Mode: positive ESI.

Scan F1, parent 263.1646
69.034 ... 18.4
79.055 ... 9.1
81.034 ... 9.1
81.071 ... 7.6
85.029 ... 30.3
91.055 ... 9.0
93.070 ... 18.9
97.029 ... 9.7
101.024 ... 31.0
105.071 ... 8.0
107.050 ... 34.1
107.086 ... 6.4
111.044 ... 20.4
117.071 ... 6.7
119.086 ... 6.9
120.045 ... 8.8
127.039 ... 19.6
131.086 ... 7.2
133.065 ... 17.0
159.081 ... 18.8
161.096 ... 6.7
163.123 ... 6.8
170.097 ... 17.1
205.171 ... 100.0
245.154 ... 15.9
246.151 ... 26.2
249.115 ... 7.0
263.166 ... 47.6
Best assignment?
Composition C16H23O3+; not identified further. (p = 1.00). Elutes at 11.2 min.
Assigned peaks: m/z 69.034 C4H5O+; m/z 79.055 C6H7+; m/z 81.034 C5H5O+; m/z 81.071 C6H9+; m/z 85.029 C4H5O2+; m/z 91.055 C7H7+; m/z 93.070 C7H9+; m/z 97.029 C5H5O2+; m/z 101.024 C4H5O3+; m/z 105.071 C8H9+; m/z 107.050 C7H7O+; m/z 107.086 C8H11+; m/z 111.044 C6H7O2+; m/z 117.071 C9H9+; m/z 119.086 C9H11+; m/z 127.039 C6H7O3+; m/z 131.086 C10H11+; m/z 133.065 C9H9O+; m/z 159.081 C11H11O+; m/z 161.096 C11H13O+; m/z 245.154 C16H21O2+; m/z 263.166 precursor

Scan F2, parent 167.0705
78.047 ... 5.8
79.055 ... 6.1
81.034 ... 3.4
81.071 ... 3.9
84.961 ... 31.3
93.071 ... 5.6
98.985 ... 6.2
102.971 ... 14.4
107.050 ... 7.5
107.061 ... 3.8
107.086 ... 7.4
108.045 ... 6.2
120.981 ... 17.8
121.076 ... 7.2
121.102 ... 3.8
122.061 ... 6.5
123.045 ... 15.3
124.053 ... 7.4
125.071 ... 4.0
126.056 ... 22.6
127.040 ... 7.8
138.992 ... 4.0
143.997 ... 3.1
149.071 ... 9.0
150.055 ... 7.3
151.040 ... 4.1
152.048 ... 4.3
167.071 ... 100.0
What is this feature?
Composition C9H11O3+; not identified further. Elutes at 11.2 min.

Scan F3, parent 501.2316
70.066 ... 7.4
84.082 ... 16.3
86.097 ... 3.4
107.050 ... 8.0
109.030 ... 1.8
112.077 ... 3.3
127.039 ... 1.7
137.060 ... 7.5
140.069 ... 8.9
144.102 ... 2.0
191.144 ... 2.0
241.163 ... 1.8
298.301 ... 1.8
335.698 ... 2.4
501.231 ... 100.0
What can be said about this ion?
By mass alone: 144.102 C7H14NO2+, 112.077 C6H10NO+, 107.050 C7H7O+, 86.097 C5H12N+, 84.082 C5H10N+, 70.066 C4H8N+. Elutes at 11.2 min.

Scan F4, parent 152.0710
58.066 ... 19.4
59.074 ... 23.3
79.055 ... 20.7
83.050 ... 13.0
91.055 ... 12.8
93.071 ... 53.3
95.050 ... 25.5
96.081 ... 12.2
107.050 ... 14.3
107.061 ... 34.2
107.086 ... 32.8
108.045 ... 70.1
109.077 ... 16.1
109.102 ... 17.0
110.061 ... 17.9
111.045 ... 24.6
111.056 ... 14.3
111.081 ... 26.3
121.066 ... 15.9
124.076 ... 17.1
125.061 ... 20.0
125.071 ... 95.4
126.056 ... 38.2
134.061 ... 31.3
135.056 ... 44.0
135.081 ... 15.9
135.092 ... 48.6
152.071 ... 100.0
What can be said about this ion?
Composition C8H10NO2+; not identified further. (p = 0.99). Elutes at 11.2 min.
Assigned peaks: m/z 79.055 C6H7+; m/z 83.050 C5H7O+; m/z 91.055 C7H7+; m/z 93.071 C7H9+; m/z 95.050 C6H7O+; m/z 96.081 C6H10N+; m/z 107.050 C7H7O+; m/z 108.045 C6H6NO+; m/z 110.061 C6H8NO+; m/z 111.045 C6H7O2+; m/z 124.076 C7H10NO+; m/z 125.061 C7H9O2+; m/z 126.056 C6H8NO2+; m/z 134.061 C8H8NO+; m/z 152.071 precursor

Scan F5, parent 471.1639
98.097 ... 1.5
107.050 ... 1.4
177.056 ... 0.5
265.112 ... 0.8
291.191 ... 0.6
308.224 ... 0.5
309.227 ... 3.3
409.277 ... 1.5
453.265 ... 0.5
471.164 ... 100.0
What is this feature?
Composition C20H32KO10+; not identified further. Another ion of the same compound would help confirm this. Elutes at 11.2 min.

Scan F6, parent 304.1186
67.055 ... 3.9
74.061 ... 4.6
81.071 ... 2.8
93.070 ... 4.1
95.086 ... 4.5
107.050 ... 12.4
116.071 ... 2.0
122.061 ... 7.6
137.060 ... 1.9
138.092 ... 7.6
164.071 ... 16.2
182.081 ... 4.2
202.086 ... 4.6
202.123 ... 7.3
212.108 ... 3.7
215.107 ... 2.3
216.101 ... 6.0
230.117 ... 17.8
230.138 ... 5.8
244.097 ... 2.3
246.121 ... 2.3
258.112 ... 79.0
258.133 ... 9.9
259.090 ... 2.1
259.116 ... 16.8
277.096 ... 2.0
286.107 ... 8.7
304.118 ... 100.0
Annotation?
By mass alone: 122.061 C7H8NO+, 107.050 C7H7O+, 95.086 C7H11+, 93.070 C7H9+, 74.061 C3H8NO+. Elutes at 11.2 min.

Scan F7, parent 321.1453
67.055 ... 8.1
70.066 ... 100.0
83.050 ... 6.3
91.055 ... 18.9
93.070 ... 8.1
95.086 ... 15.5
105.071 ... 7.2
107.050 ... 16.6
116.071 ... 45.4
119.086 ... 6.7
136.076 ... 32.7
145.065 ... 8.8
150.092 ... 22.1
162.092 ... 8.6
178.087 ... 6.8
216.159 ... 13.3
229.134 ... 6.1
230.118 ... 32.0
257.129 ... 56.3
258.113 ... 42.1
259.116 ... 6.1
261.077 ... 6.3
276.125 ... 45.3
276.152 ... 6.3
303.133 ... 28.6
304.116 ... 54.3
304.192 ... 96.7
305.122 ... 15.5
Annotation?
Tentative composition C16H21N2O5+. Class: Carboxylic acids and derivatives. (p = 0.82). Elutes at 11.2 min.
Assigned peaks: m/z 67.055 C5H7+; m/z 70.066 C4H8N+; m/z 83.050 C5H7O+; m/z 91.055 C7H7+; m/z 93.070 C7H9+; m/z 95.086 C7H11+; m/z 105.071 C8H9+; m/z 107.050 C7H7O+; m/z 116.071 C5H10NO2+; m/z 119.086 C9H11+; m/z 136.076 C8H10NO+; m/z 145.065 C10H9O+; m/z 150.092 C9H12NO+; m/z 162.092 C10H12NO+; m/z 178.087 C10H12NO2+; m/z 230.118 C14H16NO2+; m/z 257.129 C15H17N2O2+; m/z 261.077 C14H13O5+; m/z 276.125 C15H18NO4+

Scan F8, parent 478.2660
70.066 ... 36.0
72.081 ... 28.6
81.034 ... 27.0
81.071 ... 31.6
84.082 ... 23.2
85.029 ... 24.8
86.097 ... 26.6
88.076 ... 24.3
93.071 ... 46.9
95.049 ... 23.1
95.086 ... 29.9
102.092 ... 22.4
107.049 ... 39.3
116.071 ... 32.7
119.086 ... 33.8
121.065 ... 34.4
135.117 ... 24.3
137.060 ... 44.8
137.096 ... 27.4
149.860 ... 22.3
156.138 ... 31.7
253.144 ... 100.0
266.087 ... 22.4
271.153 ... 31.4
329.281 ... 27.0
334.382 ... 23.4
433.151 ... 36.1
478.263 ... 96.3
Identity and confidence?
By mass alone: 121.065 C8H9O+, 119.086 C9H11+, 116.071 C5H10NO2+, 107.049 C7H7O+, 102.092 C5H12NO+, 95.086 C7H11+, 95.049 C6H7O+, 93.071 C7H9+, 88.076 C4H10NO+, 86.097 C5H12N+, 85.029 C4H5O2+, 81.071 C6H9+, 81.034 C5H5O+, 72.081 C4H10N+, 70.066 C4H8N+. Elutes at 11.2 min.

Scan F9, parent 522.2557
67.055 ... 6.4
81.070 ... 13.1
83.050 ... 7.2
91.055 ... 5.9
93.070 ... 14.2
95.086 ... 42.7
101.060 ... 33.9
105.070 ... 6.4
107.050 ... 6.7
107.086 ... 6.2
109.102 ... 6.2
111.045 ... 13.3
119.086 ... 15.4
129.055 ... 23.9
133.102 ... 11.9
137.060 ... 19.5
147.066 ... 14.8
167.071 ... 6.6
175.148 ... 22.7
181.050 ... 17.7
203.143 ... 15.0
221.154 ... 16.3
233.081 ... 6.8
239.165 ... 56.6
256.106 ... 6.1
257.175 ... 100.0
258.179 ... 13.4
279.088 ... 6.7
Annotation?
Likely formula C23H36O12 ([M+NH4]+, ion C23H40NO12+). (p = 0.77). Elutes at 11.2 min.
Assigned peaks: m/z 67.055 C5H7+; m/z 81.070 C6H9+; m/z 83.050 C5H7O+; m/z 91.055 C7H7+; m/z 93.070 C7H9+; m/z 95.086 C7H11+; m/z 101.060 C5H9O2+; m/z 105.070 C8H9+; m/z 107.050 C7H7O+; m/z 107.086 C8H11+; m/z 109.102 C8H13+; m/z 111.045 C6H7O2+; m/z 119.086 C9H11+; m/z 129.055 C6H9O3+; m/z 133.102 C10H13+; m/z 137.060 C8H9O2+; m/z 147.066 C6H11O4+; m/z 167.071 C9H11O3+; m/z 175.148 C13H19+; m/z 181.050 C9H9O4+; m/z 203.143 C14H19O+; m/z 221.154 C14H21O2+; m/z 233.081 C13H13O4+; m/z 239.165 C14H23O3+; m/z 257.175 C14H25O4+; m/z 279.088 C14H15O6+

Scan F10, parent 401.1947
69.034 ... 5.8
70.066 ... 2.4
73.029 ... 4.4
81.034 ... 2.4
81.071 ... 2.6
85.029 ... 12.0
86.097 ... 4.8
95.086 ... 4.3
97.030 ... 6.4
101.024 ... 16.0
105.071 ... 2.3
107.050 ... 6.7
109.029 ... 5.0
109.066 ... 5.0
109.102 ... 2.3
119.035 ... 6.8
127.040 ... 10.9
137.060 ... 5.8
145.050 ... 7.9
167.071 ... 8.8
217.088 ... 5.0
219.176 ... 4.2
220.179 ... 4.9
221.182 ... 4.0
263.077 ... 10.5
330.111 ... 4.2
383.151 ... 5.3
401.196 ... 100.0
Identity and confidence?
By mass alone: 167.071 C9H11O3+, 127.040 C6H7O3+, 119.035 C4H7O4+, 109.102 C8H13+, 109.066 C7H9O+, 109.029 C6H5O2+, 107.050 C7H7O+, 105.071 C8H9+, 101.024 C4H5O3+, 95.086 C7H11+, 86.097 C5H12N+, 81.071 C6H9+, 81.034 C5H5O+, 69.034 C4H5O+. Elutes at 11.2 min.

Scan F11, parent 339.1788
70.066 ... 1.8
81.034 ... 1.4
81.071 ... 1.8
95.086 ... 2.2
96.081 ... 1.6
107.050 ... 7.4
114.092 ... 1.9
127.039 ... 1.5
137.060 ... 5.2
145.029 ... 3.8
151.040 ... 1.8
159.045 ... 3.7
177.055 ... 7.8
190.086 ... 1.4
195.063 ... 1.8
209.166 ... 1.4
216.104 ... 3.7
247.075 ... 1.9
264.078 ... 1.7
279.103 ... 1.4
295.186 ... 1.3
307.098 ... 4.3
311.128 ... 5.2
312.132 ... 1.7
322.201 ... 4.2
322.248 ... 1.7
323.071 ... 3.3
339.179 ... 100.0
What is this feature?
By mass alone: 114.092 C6H12NO+, 107.050 C7H7O+, 96.081 C6H10N+, 95.086 C7H11+, 81.071 C6H9+, 81.034 C5H5O+, 70.066 C4H8N+. Elutes at 11.2 min.

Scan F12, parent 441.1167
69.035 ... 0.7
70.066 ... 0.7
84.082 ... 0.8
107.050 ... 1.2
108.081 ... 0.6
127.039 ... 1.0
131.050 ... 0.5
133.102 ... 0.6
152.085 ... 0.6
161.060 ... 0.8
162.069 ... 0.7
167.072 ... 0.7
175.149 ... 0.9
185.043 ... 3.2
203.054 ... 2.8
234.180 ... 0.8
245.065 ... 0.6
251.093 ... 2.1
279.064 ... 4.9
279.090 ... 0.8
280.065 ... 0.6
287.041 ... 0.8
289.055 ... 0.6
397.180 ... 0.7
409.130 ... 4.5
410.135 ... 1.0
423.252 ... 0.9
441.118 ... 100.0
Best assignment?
Precursor loses C6H10O5 to 279.064. By mass alone: 167.072 C9H11O3+, 133.102 C10H13+, 127.039 C6H7O3+, 108.081 C7H10N+, 107.050 C7H7O+, 84.082 C5H10N+, 70.066 C4H8N+. Elutes at 11.3 min.

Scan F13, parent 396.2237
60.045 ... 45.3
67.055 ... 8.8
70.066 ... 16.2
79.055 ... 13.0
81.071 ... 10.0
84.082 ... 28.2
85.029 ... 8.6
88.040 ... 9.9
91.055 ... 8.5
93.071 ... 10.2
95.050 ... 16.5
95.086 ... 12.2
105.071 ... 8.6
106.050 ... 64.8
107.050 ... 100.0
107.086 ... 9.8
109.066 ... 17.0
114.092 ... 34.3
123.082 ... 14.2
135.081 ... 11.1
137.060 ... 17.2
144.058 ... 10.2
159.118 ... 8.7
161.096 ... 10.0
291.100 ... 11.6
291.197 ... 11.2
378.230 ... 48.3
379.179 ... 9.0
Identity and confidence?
By mass alone: 159.118 C12H15+, 135.081 C9H11O+, 123.082 C8H11O+, 114.092 C6H12NO+, 109.066 C7H9O+, 107.086 C8H11+, 107.050 C7H7O+, 106.050 C3H8NO3+, 95.086 C7H11+, 95.050 C6H7O+, 93.071 C7H9+, 88.040 C3H6NO2+, 85.029 C4H5O2+, 84.082 C5H10N+, 81.071 C6H9+, 79.055 C6H7+, 70.066 C4H8N+, 67.055 C5H7+. Elutes at 11.3 min.

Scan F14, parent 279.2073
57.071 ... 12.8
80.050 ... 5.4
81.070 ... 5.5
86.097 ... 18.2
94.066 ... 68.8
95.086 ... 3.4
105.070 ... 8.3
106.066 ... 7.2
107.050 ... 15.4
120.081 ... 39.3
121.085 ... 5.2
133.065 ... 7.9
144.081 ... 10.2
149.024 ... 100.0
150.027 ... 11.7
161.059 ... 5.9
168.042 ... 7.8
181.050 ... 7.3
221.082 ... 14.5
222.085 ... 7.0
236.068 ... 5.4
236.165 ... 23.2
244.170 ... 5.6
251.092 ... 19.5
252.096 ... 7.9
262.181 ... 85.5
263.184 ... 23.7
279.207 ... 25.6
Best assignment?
Composition C16H27N2O2+; not identified further. (p = 0.99). Elutes at 11.3 min.
Assigned peaks: m/z 57.071 C4H9+; m/z 80.050 C5H6N+; m/z 81.070 C6H9+; m/z 86.097 C5H12N+; m/z 94.066 C6H8N+; m/z 105.070 C8H9+; m/z 106.066 C7H8N+; m/z 107.050 C7H7O+; m/z 120.081 C8H10N+; m/z 133.065 C9H9O+; m/z 144.081 C10H10N+; m/z 236.165 C14H22NO2+; m/z 244.170 C16H22NO+; m/z 262.181 C16H24NO2+; m/z 279.207 precursor

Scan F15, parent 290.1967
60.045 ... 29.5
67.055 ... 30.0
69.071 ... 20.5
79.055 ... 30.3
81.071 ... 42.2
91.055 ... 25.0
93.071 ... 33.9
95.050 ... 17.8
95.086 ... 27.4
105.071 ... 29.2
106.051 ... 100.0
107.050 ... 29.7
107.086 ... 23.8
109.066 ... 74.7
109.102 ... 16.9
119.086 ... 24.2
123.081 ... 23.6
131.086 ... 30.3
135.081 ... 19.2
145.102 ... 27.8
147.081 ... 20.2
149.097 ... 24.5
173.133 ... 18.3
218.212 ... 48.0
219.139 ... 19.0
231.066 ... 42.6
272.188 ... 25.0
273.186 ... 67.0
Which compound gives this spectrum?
Tentative composition C14H28NO5+. (p = 0.65). Elutes at 11.3 min.
Assigned peaks: m/z 60.045 C2H6NO+; m/z 67.055 C5H7+; m/z 69.071 C5H9+; m/z 79.055 C6H7+; m/z 81.071 C6H9+; m/z 91.055 C7H7+; m/z 93.071 C7H9+; m/z 95.050 C6H7O+; m/z 95.086 C7H11+; m/z 105.071 C8H9+; m/z 106.051 C3H8NO3+; m/z 107.050 C7H7O+; m/z 107.086 C8H11+; m/z 109.066 C7H9O+; m/z 109.102 C8H13+; m/z 119.086 C9H11+; m/z 123.081 C8H11O+; m/z 131.086 C10H11+; m/z 135.081 C9H11O+; m/z 145.102 C11H13+; m/z 147.081 C10H11O+; m/z 149.097 C10H13O+; m/z 173.133 C13H17+; m/z 218.212 C12H28NO2+; m/z 219.139 C14H19O2+

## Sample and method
Organism: Cyrtopodium glutiniferum
Acquired on: Q Exactive Plus
Preparation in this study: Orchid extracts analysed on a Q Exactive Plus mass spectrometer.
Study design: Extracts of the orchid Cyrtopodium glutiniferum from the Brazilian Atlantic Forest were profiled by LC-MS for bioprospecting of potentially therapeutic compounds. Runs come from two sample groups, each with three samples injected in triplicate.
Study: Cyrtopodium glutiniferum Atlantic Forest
